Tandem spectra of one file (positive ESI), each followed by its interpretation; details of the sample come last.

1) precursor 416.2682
strong (>30%): 319.284 [C18H39O4+] 151.096 [C6H15O4+] 133.086 [C6H13O3+] 89.060 [C4H9O2+]
medium (5-30%): 107.070 [C4H11O3+] 85.101 [C6H13+]
Annotation: [M+NH4]+ of C18H38O7S; a weak lead is 2-[2-(2-dodecoxyethoxy)ethoxy]ethyl hydrogen sulfate, CCCCCCCCCCCCOCCOCCOCCOS(=O)(=O)O or something close to it. RT = 677 s.
Candidates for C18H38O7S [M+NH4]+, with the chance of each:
- 2-[2-(2-dodecoxyethoxy)ethoxy]ethyl hydrogen sulfate, CCCCCCCCCCCCOCCOCCOCCOS(=O)(=O)O: 0.70
- something else: 0.30

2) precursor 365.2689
strong (>30%): 249.185 [C16H25O2+] 221.154 [C14H21O2+]
medium (5-30%): 118.058 117.055 [C5H9O3+] 95.085 [C7H11+] 81.070 [C6H9+]
weak (<5%): 333.246 179.091 85.101 [C6H13+] 85.065 [C5H9O+]
Annotation: C22H37O4+; most likely C22H36O4 as [M+H]+. No structure assigned. RT = 672 s

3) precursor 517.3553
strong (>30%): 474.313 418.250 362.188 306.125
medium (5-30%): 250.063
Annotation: Formula candidates: C31H50ClN2O2+ 0.22. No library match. RT = 678 s

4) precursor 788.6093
strong (>30%): 173.154 [C10H21O2+] 117.091 [C6H13O2+] 115.112 [C7H15O+]
medium (5-30%): 149.096 [C10H13O+] 145.101 [C11H13+] 133.101 [C10H13+] 109.101 [C8H13+] 107.086 [C8H11+] 93.070 [C7H9+] 81.070 [C6H9+]
Annotation: C40H86NO13+; most likely C40H82O13 as [M+NH4]+. No structure assigned. Likely class: Organooxygen compounds. RT = 678 s.
Candidates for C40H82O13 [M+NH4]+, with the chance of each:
- CCCCOCC(C)OCC(C)OCC(C)OCC(C)OCC(C)OCC(C)OCC(C)OCC(C)OCC(C)OCC(C)OCC(C)OCC(C)O: 0.49
- CCCCOC(C)COC(C)COC(C)COC(C)COC(C)COC(C)COC(C)COC(C)COC(C)COC(C)COC(C)COC(C)CO: 0.15
- something else: 0.36

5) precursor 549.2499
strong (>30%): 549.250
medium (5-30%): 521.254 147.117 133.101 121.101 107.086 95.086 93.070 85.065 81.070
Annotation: Mass differences fit CO to 521.254. Small ions: 147.117 C11H15+, 133.101 C10H13+, 107.086 C8H11+, 95.086 C7H11+, 93.070 C7H9+, 85.065 C5H9O+, 81.070 C6H9+. Formula candidates: C20H41N2O15+ 0.30; C32H37O8+ 0.11; C33H33N4O4+ 0.10. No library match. RT = 670 s

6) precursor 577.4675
strong (>30%): 379.393 [C26H51O+] 123.117 [C9H15+] 111.117 [C8H15+] 109.101 [C8H13+] 97.101 [C7H13+] 95.085 [C7H11+] 83.086 [C6H11+] 81.070 [C6H9+]
medium (5-30%): 361.383 125.132 [C9H17+]
Annotation: Likely CC(O)CCCCCCCCCCCCCCCCCCCCCC(O)CCOC1OC(CO)C(O)C(O)C1O or a close isomer (C32H64O8, [M+H]+). Likely class: Fatty Acyls. RT = 668 s.
Candidates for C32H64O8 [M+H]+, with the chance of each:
- CC(O)CCCCCCCCCCCCCCCCCCCCCC(O)CCOC1OC(CO)C(O)C(O)C1O: 0.77
- something else: 0.23

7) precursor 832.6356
strong (>30%): 159.138 [C9H19O2+] 117.091 [C6H13O2+] 101.096 [C6H13O+]
medium (5-30%): 299.062 233.175 [C12H25O4+] 217.180 [C12H25O3+] 175.132 [C9H19O3+] 115.075 [C6H11O2+] 99.080 [C6H11O+] 83.086 [C6H11+]
Annotation: C42H90NO14+; most likely C42H86O14 as [M+NH4]+. No structure assigned. RT = 669 s.
Candidates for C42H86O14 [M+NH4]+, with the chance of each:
- CC(O)COC(C)COC(C)COC(C)COC(C)COC(C)COC(C)COC(C)COC(C)COC(C)COC(C)COC(C)COC(C)COC(C)C (in silico): 0.13
- CCCOOCC(C)OCC(C)OCC(C)OCC(C)OCC(C)OCC(C)OCC(C)OCC(C)OCC(C)OCC(C)OCC(C)OCC(C)OCCC: 0.07
- something else: 0.80

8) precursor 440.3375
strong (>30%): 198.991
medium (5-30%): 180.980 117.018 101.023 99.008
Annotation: Ion formula probably C25H46NO5+. A better scan would help confirm this. Much of the strong signal is not assigned to this ion. RT = 676 s

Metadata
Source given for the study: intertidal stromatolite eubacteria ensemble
Acquired on: Q Exactive
Sample: material: pool water (dissolved organic matter); site: S10; method: C18 reverse phase, positive ESI, Q Exactive; setting: stromatolite barrage pool
Title: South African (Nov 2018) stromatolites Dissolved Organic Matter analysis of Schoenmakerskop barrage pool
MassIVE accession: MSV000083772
